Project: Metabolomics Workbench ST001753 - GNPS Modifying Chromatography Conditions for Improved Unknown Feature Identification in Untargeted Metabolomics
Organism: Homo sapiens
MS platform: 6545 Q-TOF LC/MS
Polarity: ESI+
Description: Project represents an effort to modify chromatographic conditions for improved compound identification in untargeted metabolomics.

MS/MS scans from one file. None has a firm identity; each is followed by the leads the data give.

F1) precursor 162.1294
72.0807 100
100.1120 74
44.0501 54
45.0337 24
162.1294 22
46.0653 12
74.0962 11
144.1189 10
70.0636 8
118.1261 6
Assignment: Fragments with one fitting formula: 100.1120 C6H14N+, 74.0962 C4H12N+, 72.0807 C4H10N+, 46.0653 C2H8N+, 44.0501 C2H6N+. No confident formula. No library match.

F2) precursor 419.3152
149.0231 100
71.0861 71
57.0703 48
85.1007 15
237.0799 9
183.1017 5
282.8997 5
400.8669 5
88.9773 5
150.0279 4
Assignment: Candidate ion formulas, none certain: C26H43O4+ (score 0.78, explains 56%). If right, neutral C26H42O4, [M+H]+. Assuming C26H43O4+: peaks explained: 183.1017 C10H15O3+, 149.0231 C8H5O3+, 85.1007 C6H13+, 71.0861 C5H11+, 57.0703 C4H9+. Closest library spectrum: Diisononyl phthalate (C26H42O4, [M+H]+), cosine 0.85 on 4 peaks; too weak to name it.

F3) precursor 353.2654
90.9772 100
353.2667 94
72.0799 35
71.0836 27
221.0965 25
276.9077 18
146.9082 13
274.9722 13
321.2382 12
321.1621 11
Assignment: Neutral losses: CH4O to 321.2382. Fragments with one fitting formula: 72.0799 C4H10N+. No confident formula. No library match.

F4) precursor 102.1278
58.0651 100 C3H8N+ (C3H8 lost)
46.0655 62 C2H8N+ (C4H8 lost)
74.0968 54 C4H12N+ (C2H4 lost)
102.1275 52 C6H16N+ precursor
72.0810 18 C4H10N+ (C2H6 lost)
44.0501 17 C2H6N+ (C4H10 lost)
57.0703 14 C4H9+ (C2H7N lost)
41.0393 8 C3H5+ (C3H11N lost)
60.0809 5 C3H10N+ (C3H6 lost)
46.0298 4
Assignment: Likely Triethylamine, CCN(CC)CC (C6H15N, [M+H]+). Confidence 0.80.
Chance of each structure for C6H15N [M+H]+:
  Triethylamine, CCN(CC)CC 0.80
  other 0.20

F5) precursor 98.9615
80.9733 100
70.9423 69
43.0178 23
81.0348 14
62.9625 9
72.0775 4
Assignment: Likely inorganic or metal-containing ion. Confidence 0.80.

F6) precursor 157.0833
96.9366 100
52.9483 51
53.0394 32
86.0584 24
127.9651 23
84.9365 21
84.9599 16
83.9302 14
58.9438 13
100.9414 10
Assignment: Likely inorganic or metal-containing ion. Confidence 0.80.

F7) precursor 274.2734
274.2737 100 C16H36NO2+ precursor
88.0763 47 C4H10NO+ (C12H26O lost)
106.0850 31 C4H12NO2+ (C12H24 lost)
256.2585 16
43.0532 16 C3H7+
70.0653 11 C4H8N+
58.0635 11
71.0854 11 C5H11+
135.8692 9
230.2421 8
Assignment: [M+H]+ of C16H35NO2; a weak lead is Lauryldiethanolamine, CCCCCCCCCCCCN(CCO)CCO or something close to it. Confidence 0.60.
Chance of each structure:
  Palmitic acid, CCCCCCCCCCCCCCCC(=O)O as [M+NH4]+ 0.30
  Lauryldiethanolamine, CCCCCCCCCCCCN(CCO)CCO as [M+H]+ 0.30
  other 0.40

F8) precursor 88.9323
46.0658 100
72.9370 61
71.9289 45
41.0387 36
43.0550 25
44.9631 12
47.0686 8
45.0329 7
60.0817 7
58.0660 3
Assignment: Probably not a sample metabolite as such: iron adduct ion, FeHO2+. Confidence 0.97.

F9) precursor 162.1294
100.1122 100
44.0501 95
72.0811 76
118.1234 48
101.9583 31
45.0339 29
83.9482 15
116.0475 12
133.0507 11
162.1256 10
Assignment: Fragments with one fitting formula: 100.1122 C6H14N+, 72.0811 C4H10N+, 44.0501 C2H6N+. No confident formula. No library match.

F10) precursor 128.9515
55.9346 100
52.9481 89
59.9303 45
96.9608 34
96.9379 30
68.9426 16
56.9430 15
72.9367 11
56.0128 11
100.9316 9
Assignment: Likely inorganic or metal-containing ion. Confidence 0.80.

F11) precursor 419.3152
71.0865 100
149.0227 93 C8H5O3+
85.1005 46 C6H13+
57.0699 36 C4H9+
43.0544 19 C3H7+
125.0960 8 C8H13O+
111.0425 6
64.9766 6
261.1546 6
121.1005 5 C9H13+
Assignment: Best ion formula, uncertain: C26H43O4+. The call may need more than this one scan. Confidence 0.73.

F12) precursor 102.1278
58.0652 100 C3H8N+ (C3H8 lost)
46.0654 72 C2H8N+ (C4H8 lost)
74.0962 66 C4H12N+ (C2H4 lost)
102.1270 66 C6H16N+ precursor
72.0809 31 C4H10N+ (C2H6 lost)
41.0387 27 C3H5+ (C3H11N lost)
57.0698 15 C4H9+ (C2H7N lost)
44.0490 7 C2H6N+ (C4H10 lost)
73.9366 4
46.0285 4
Assignment: Likely Triethylamine, CCN(CC)CC (C6H15N, [M+H]+). Class: Organonitrogen compounds. Confidence 0.80.
Chance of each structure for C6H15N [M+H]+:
  Triethylamine, CCN(CC)CC 0.80
  other 0.20

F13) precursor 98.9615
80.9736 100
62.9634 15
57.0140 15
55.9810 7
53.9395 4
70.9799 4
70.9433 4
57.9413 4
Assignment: Likely inorganic or metal-containing ion. Confidence 0.80.

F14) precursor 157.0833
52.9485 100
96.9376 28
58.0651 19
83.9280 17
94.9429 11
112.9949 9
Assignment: Likely inorganic or metal-containing ion. Confidence 0.80.

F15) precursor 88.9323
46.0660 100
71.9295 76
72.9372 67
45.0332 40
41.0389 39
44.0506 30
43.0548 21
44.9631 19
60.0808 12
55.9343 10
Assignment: Probably not a sample metabolite as such: iron adduct ion, FeHO2+. Confidence 0.97.

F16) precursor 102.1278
58.0654 100 C3H8N+ (C3H8 lost)
102.1274 89 C6H16N+ precursor
74.0967 81 C4H12N+ (C2H4 lost)
46.0652 43 C2H8N+ (C4H8 lost)
72.0808 22 C4H10N+ (C2H6 lost)
44.0500 21 C2H6N+ (C4H10 lost)
57.0700 6 C4H9+ (C2H7N lost)
41.0384 5 C3H5+ (C3H11N lost)
69.9827 4
Assignment: Likely Triethylamine, CCN(CC)CC (C6H15N, [M+H]+). Confidence 0.80.
Chance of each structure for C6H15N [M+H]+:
  Triethylamine, CCN(CC)CC 0.80
  other 0.20

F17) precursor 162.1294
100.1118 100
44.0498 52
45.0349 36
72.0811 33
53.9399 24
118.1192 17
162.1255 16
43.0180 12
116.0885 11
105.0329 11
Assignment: Neutral losses: C2H6O to 116.0885. Fragments with one fitting formula: 100.1118 C6H14N+, 72.0811 C4H10N+, 44.0498 C2H6N+. No confident formula. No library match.

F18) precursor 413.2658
413.2673 100 C24H38NaO4+ precursor
301.1389 69 C16H22NaO4+ (C8H16 lost)
211.0915 12
46.0641 12
367.8053 12
277.8056 8
271.9083 6
339.8107 5
171.0121 5
353.8205 4
Assignment: [M+Na]+ of C24H38O4; a weak lead is Diisooctyl phthalate, CC(C)CCCCCOC(=O)c1ccccc1C(=O)OCCCCCC(C)C or something close to it. Confidence 0.60.
Chance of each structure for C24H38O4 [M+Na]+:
  Dioctyl Phthalate, CCCCCCCCOC(=O)c1ccccc1C(=O)OCCCCCCCC 0.30
  Diisooctyl phthalate, CC(C)CCCCCOC(=O)c1ccccc1C(=O)OCCCCCC(C)C 0.06
  CCCCCCCCOC(=O)c1ccccc1C(=O)OCC(C)CC(C)(C)C 0.05
  CCCCCCC(C)OC(=O)c1ccccc1C(=O)OC(C)CCCCCC 0.03
  other 0.56

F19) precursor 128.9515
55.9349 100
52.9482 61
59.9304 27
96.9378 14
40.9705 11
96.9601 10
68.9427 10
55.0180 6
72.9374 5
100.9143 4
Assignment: Likely inorganic or metal-containing ion. Confidence 0.80.

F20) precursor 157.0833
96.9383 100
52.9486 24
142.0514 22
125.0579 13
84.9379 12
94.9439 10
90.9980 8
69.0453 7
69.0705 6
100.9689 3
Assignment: Neutral losses: CH4O to 125.0579. No confident formula. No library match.

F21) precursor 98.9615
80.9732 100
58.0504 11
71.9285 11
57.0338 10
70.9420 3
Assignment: Likely inorganic or metal-containing ion. Confidence 0.80.

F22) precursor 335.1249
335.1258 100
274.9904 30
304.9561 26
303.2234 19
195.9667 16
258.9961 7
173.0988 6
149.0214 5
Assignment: Best ion formula, uncertain: C19H20NaO4+.

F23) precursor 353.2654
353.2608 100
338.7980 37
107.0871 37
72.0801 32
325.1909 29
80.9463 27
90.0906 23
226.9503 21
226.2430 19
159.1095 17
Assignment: Fragments with one fitting formula: 90.0906 C4H12NO+, 72.0801 C4H10N+. No confident formula. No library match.

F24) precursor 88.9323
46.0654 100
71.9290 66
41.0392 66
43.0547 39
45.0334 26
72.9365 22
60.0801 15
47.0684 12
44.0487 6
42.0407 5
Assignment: Probably not a sample metabolite as such: iron adduct ion, FeHO2+. Confidence 0.97.

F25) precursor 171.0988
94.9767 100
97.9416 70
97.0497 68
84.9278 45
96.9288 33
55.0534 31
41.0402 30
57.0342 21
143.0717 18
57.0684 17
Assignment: Fragments with one fitting formula: 97.0497 C3H5N4+, 55.0534 C4H7+. No confident formula. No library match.

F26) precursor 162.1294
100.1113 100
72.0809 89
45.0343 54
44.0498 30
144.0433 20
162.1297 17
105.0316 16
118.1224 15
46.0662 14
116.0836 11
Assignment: Fragments with one fitting formula: 100.1113 C6H14N+, 72.0809 C4H10N+, 44.0498 C2H6N+. No confident formula. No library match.

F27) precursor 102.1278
102.1277 100 C6H16N+ precursor
58.0654 97 C3H8N+ (C3H8 lost)
46.0656 62 C2H8N+ (C4H8 lost)
74.0963 61 C4H12N+ (C2H4 lost)
44.0497 28 C2H6N+ (C4H10 lost)
72.0810 24 C4H10N+ (C2H6 lost)
41.0391 16 C3H5+ (C3H11N lost)
57.0702 12 C4H9+ (C2H7N lost)
43.0186 3
Assignment: Likely Triethylamine, CCN(CC)CC (C6H15N, [M+H]+). Class: Organonitrogen compounds. Confidence 0.80.
Chance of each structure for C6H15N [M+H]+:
  Triethylamine, CCN(CC)CC 0.80
  other 0.20

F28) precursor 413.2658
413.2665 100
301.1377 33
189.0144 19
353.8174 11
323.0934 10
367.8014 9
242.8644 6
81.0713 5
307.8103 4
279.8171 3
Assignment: Ion formula C24H38NaO4+; adduct and structure open.

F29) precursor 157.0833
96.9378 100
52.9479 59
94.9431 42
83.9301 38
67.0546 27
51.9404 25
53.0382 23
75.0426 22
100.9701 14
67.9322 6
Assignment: Likely inorganic or metal-containing ion. Confidence 0.80.

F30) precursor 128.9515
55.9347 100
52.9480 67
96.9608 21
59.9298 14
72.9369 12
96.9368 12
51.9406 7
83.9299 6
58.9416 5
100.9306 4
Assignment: Likely inorganic or metal-containing ion. Confidence 0.80.
